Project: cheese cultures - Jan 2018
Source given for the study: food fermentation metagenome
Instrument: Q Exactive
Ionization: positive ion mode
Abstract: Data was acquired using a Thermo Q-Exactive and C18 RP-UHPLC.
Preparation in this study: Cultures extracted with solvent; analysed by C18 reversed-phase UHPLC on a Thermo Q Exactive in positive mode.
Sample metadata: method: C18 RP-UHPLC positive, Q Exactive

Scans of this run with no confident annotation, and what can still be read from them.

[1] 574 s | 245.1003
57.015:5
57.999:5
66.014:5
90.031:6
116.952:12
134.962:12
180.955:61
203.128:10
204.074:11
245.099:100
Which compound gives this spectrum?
Tentative composition C9H18NaO6+. Another ion of the same compound would help confirm this.

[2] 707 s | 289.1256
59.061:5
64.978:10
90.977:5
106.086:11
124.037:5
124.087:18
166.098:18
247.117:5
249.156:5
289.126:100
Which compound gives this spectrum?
No annotation.

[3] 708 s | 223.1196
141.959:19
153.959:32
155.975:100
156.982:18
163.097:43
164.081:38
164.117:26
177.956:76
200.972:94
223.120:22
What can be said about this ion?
Losses from the precursor: C2H4O2 to 163.097.

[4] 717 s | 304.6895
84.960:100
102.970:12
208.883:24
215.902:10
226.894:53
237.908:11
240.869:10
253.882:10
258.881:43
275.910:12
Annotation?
Likely inorganic or metal-containing ion.
